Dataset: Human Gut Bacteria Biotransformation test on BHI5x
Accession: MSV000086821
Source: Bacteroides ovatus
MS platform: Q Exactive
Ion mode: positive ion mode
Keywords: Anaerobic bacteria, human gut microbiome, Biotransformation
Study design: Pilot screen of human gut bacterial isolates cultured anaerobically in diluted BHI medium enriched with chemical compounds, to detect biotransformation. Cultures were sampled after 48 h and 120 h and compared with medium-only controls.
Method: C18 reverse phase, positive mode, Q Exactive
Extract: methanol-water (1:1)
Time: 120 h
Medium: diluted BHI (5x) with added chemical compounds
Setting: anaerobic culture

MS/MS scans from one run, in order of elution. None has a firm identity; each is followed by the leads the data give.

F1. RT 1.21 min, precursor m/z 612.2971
454.2293 25 C20H32N5O7+
357.1777 13 C15H25N4O6+
268.1293 8 C12H18N3O4+
244.1291 5 C10H18N3O4+
187.1077 29 C8H15N2O3+
171.0763 6 C7H11N2O3+
155.0817 9 C7H11N2O2+
127.0868 8 C6H11N2O+
86.0602 6 C4H8NO+
70.0655 100 C4H8N+
Annotation: C26H42N7O10+; most likely C26H41N7O10 as [M+H]+. No structure assigned. Likely class: Polypeptides. (p = 0.81)

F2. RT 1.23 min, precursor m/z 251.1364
251.1373 100 C11H20N2NaO3+ precursor
223.1082 40
219.0765 18
154.0841 28 C6H13NNaO2+ (loss of C5H7NO)
146.0601 23 C9H8NO+
145.0608 18 C5H9N2O3+
138.0527 45 C5H9NNaO2+
136.0758 64 C8H10NO+
107.0493 33 C7H7O+
86.0967 21 C5H12N+
Annotation: Ion formula probably C11H20N2NaO3+. This scan alone may not settle the call. (p = 0.64).
Structure candidates for C11H20N2O3 [M+Na]+, most likely first: H-Ile-Pro-OH, CCC(C)C(N)C(=O)N1CCCC1C(=O)O: 7%; Leucylproline, CC(C)CC(N)C(=O)N1CCCC1C(=O)O: 6%; none of these: 87%

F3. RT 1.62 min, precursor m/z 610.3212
454.2296 26 C20H32N5O7+
357.1783 14
236.8537 6
187.1082 30 C8H15N2O3+
174.1969 6 C9H24N3+
155.0819 9 C7H11N2O2+
127.0865 15 C6H11N2O+
86.0602 8 C4H8NO+
72.0810 6 C4H10N+
70.0655 100 C4H8N+
Annotation: Ion formula probably C27H44N7O9+. Likely class: Polypeptides. (p = 0.72)

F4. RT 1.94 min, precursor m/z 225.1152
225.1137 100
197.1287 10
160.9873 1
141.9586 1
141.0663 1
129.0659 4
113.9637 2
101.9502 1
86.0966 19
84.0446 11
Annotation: Low-mass fragments fit 86.0966 C5H12N+. Commonly read as 86.0966 (leucine or isoleucine immonium), though other structures fit.

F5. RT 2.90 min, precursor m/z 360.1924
360.1955 9 C19H26N3O4+ precursor
245.1293 28 C14H17N2O2+
229.1549 20 C11H21N2O3+
217.1342 50 C13H17N2O+
213.1236 41 C10H17N2O3+
120.0810 27 C8H10N+
116.0708 19 C5H10NO2+
104.0532 7
86.0967 7 C5H12N+
70.0655 100 C4H8N+
Annotation: [M+H]+ of C19H25N3O4; probably Phe-Pro-Pro, NC(Cc1ccccc1)C(=O)N1CCCC1C(=O)N1CCCC1C(=O)O or a near isomer. Likely class: Polypeptides. (p = 0.73).
Structure candidates for C19H25N3O4 [M+H]+, most likely first: Phe-Pro-Pro, NC(Cc1ccccc1)C(=O)N1CCCC1C(=O)N1CCCC1C(=O)O: 73%; none of these: 27%

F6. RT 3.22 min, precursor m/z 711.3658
553.3005 9
452.4615 5
286.1760 9 C13H24N3O4+
268.1340 6 C17H18NO2+
238.1213 5
183.1496 13 C10H19N2O+
171.0766 10 C7H11N2O3+
127.0869 17 C6H11N2O+
86.0963 5 C5H12N+
70.0656 100 C4H8N+
Annotation: C31H51N8O11+; most likely C31H50N8O11 as [M+H]+. No structure assigned. Likely class: Polypeptides. (p = 0.83)

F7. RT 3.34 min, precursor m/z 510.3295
312.1917 3
213.1236 100 C10H17N2O3+
199.1442 20 C10H19N2O2+
197.1288 3
171.1497 11 C9H19N2O+
169.1338 2
116.0706 13 C5H10NO2+
72.0812 11 C4H10N+
70.0655 33 C4H8N+
Annotation: [M+H]+ of C25H43N5O6; probably CC(C)C(N)C(=O)NC(C(=O)NC(C(=O)N1CCCC1C(=O)N1CCCC1C(=O)O)C(C)C)C(C)C or a near isomer. Likely class: Polypeptides. (p = 0.79).
Structure candidates for C25H43N5O6 [M+H]+, most likely first: CC(C)C(N)C(=O)NC(C(=O)NC(C(=O)N1CCCC1C(=O)N1CCCC1C(=O)O)C(C)C)C(C)C: 79%; none of these: 21%

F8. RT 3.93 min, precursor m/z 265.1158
265.1158 100 C11H18N2NaO4+ precursor
223.9436 9
201.9223 8
152.0321 11 C5H7NNaO3+
139.0393 20 C7H7O3+
109.9798 7
86.0964 7 C5H12N+
72.0811 14 C4H10N+
70.0659 6 C4H8N+
Annotation: C11H18N2NaO4+; most likely C11H18N2O4 as [M+Na]+. No structure assigned. This scan alone may not settle the call. (p = 0.90)

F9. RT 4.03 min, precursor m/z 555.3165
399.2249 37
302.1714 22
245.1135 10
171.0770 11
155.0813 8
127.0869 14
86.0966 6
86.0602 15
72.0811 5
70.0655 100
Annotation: Low-mass fragments fit 171.0770 C7H11N2O3+, 155.0813 C7H11N2O2+, 127.0869 C6H11N2O+, 86.0966 C5H12N+, 86.0602 C4H8NO+, 72.0811 C4H10N+, 70.0655 C4H8N+. Commonly read as 70.0655 (proline immonium), though other structures fit.

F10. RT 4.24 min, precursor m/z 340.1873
229.1549 7 C11H21N2O3+
209.0923 58 C10H13N2O3+
181.0974 78 C9H13N2O2+
132.1020 69 C6H14NO2+
116.0705 3
86.0966 86 C5H12N+
84.0446 16 C4H6NO+
72.0811 2
70.0655 100 C4H8N+
69.0704 3
Annotation: Tentatively CCC(C)C(NC(=O)C1CCC(=O)N1)C(=O)N1CCCC1C(=O)O or a related isomer (C16H25N3O5, [M+H]+). (p = 0.51).
Structure candidates for C16H25N3O5 [M+H]+, most likely first: CCC(C)C(NC(=O)C1CCC(=O)N1)C(=O)N1CCCC1C(=O)O: 6%; CC(C)CC(NC(=O)C1CCCN1C(=O)C1CCC(=O)N1)C(=O)O (in silico): 3%; CCC(C)C(NC(=O)C1CCCN1C(=O)C1CCC(=O)N1)C(=O)O (in silico): 3%; none of these: 88%

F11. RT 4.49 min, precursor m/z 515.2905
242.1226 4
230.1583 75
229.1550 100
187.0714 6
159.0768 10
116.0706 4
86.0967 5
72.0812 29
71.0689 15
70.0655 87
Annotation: Low-mass fragments fit 159.0768 C6H11N2O3+, 72.0812 C4H10N+, 70.0655 C4H8N+. Commonly read as 70.0655 (proline immonium), though other structures fit.

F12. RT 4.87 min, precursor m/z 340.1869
197.1288 16 C10H17N2O2+
116.0708 100 C5H10NO2+
86.0966 13 C5H12N+
84.0446 5 C4H6NO+
70.0655 18 C4H8N+
Annotation: Tentatively CCC(C)C(NC(=O)C1CCC(=O)N1)C(=O)N1CCCC1C(=O)O or a related isomer (C16H25N3O5, [M+H]+). (p = 0.60).
Structure candidates for C16H25N3O5 [M+H]+, most likely first: CCC(C)C(NC(=O)C1CCC(=O)N1)C(=O)N1CCCC1C(=O)O: 60%; CC(C)CC(NC(=O)C1CCC(=O)N1)C(=O)N1CCCC1C(=O)O: 11%; none of these: 29%

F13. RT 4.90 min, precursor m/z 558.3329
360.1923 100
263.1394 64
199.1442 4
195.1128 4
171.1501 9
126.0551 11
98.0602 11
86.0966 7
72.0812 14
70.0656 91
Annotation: Low-mass fragments fit 126.0551 C6H8NO2+, 98.0602 C5H8NO+, 86.0966 C5H12N+, 72.0812 C4H10N+, 70.0656 C4H8N+. Commonly read as 70.0656 (proline immonium), though other structures fit. Tentative formulas, best first: C34H44N3O4+ (score 0.26, explains 91%).

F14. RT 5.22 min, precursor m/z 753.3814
472.2416 10 C20H34N5O8+
455.2142 3
355.1618 17 C15H23N4O6+
226.1189 52 C10H16N3O3+
198.1234 9 C9H16N3O2+
118.0864 4 C5H12NO2+
115.0868 38 C5H11N2O+
86.0966 13 C5H12N+
72.0812 4 C4H10N+
70.0655 100 C4H8N+
Annotation: C33H53N8O12+; most likely C33H52N8O12 as [M+H]+. No structure assigned. Likely class: Polypeptides. (p = 0.78).
Structure candidates for C33H52N8O12 [M+H]+, most likely first: CC(C)CC(NC(=O)CNC(=O)C1CCC(=O)N1)C(=O)N1CCCC1C(=O)NC(CCC(N)=O)C(=O)NC(CCC(=O)O)C(=O)NC(C(=O)O)C(C)C (in silico): 6%; CCC(C)C(NC(=O)CNC(=O)C1CCC(=O)N1)C(=O)N1CCCC1C(=O)NC(CCC(N)=O)C(=O)NC(CCC(=O)O)C(=O)NC(C(=O)O)C(C)C (in silico): 4%; none of these: 90%

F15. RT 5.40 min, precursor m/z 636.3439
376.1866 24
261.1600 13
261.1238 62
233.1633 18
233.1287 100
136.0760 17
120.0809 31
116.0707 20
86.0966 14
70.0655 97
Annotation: Ion formula probably C30H47N6O9+. The selected precursor is its M+1 isotope peak. (p = 0.62)

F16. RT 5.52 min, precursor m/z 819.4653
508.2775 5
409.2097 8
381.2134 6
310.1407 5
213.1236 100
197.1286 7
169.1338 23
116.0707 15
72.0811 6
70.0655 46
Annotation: Low-mass fragments fit 169.1338 C9H17N2O+, 116.0707 C5H10NO2+, 72.0811 C4H10N+, 70.0655 C4H8N+. Commonly read as 70.0655 (proline immonium), though other structures fit.

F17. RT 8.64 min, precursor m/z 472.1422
472.1424 9 C24H26NO7S+ precursor
327.1232 21 C19H19O5+
322.0748 54 C15H16NO5S+
280.0637 19 C13H14NO4S+
218.0815 10 C12H12NO3+
178.0865 6 C10H12NO2+
177.0549 100 C10H9O3+
172.0064 7 C6H6NO3S+
146.0273 6 C5H8NO2S+
145.0285 29 C9H5O2+
Annotation: C24H26NO7S+; most likely C24H25NO7S as [M+H]+. No structure assigned. (p = 0.84).
Structure candidates for C24H25NO7S [M+H]+, most likely first: COc1cc(C=CC(=O)C=C(C=Cc2ccc(O)c(OC)c2)NC(CS)C(=O)O)ccc1O: 13%; none of these: 87%

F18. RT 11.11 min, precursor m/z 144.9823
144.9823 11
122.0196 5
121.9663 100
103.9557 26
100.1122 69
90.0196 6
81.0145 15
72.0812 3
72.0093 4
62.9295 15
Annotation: Reads as inorganic or metal-containing ion. This scan alone may not settle the call. (p = 0.78)

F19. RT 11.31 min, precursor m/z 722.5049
291.2331 24 C19H31O2+
247.2056 22 C17H27O+
177.1125 9 C8H17O4+
133.0860 65 C6H13O3+
121.0649 14 C8H9O+
89.0599 100 C4H9O2+
87.0443 19 C4H7O2+
85.1014 29 C6H13+
71.0858 27 C5H11+
57.0704 13 C4H9+
Annotation: Tentatively CCCCCCCCCc1ccc(OCCOCCOCCOCCOCCOCCOCCOCCOCCOCCOCCO)cc1 or a related isomer (C37H68O12, [M+NH4]+). Likely class: Phenol ethers. (p = 0.53).
Structure candidates for C37H68O12 [M+NH4]+, most likely first: CCCCCCCCCc1ccc(OCCOCCOCCOCCOCCOCCOCCOCCOCCOCCOCCO)cc1: 37%; CCCCCCC(C)(C)c1ccc(OCCOCCOCCOCCOCCOCCOCCOCCOCCOCCOCCO)cc1: 11%; CCC(C)CCC(CC)c1ccc(OCCOCCOCCOCCOCCOCCOCCOCCOCCOCCOCCO)cc1: 6%; none of these: 46%

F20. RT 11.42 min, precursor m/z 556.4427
507.5670 3
371.2279 19 C16H35O9+
283.1752 4
177.1122 18 C8H17O4+
139.0629 2
133.0860 61 C6H13O3+
89.0599 100 C4H9O2+
56.0573 2
Annotation: [M+NH4]+ of C28H58O9; probably Octaethylene glycol monododecyl ether, CCCCCCCCCCCCOCCOCCOCCOCCOCCOCCOCCOCCO or a near isomer. Likely class: Organooxygen compounds. (p = 0.75).
Structure candidates for C28H58O9 [M+NH4]+, most likely first: Octaethylene glycol monododecyl ether, CCCCCCCCCCCCOCCOCCOCCOCCOCCOCCOCCOCCO: 75%; none of these: 25%

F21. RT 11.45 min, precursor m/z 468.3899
430.8961 2
283.1757 62 C12H27O7+
195.1230 4 C8H19O5+
177.1120 13
133.0862 60
89.0599 100
87.0441 4
Annotation: C24H54NO7+; most likely C24H50O7 as [M+NH4]+. No structure assigned. Likely class: Organooxygen compounds. (p = 0.84).
Structure candidates for C24H50O7 [M+NH4]+, most likely first: Hexaethylene glycol monododecyl ether, CCCCCCCCCCCCOCCOCCOCCOCCOCCOCCO: 38%; CCCCCCCCCCC(C)OCCOCCOCCOCCOCCOCCO (in silico): 5%; none of these: 57%

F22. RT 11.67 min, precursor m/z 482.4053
283.2062 5
283.1755 63 C12H27O7+
239.1496 4
195.1230 4
180.0196 2
177.1126 16
151.0962 2
133.0861 61
89.0599 100
64.9780 3
Annotation: C25H56NO7+; most likely C25H52O7 as [M+NH4]+. No structure assigned. Likely class: Organooxygen compounds. (p = 0.89).
Structure candidates for C25H52O7 [M+NH4]+, most likely first: CCCCCCCCCCCCCOCCOCCOCCOCCOCCOCCO: 27%; CCCCCCCCCCCC(C)OCCOCCOCCOCCOCCOCCO (in silico): 8%; none of these: 65%

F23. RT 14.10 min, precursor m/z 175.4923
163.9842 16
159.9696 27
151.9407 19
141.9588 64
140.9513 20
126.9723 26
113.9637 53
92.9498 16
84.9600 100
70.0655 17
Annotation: Reads as inorganic or metal-containing ion. (p = 0.80)

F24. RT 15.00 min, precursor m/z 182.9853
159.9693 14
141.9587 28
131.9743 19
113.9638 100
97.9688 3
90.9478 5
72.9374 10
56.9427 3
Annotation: Reads as inorganic or metal-containing ion. (p = 0.80)

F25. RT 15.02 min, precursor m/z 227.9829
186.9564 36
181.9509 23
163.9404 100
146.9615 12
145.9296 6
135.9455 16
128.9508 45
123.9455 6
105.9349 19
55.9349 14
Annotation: Reads as inorganic or metal-containing ion. (p = 0.80)
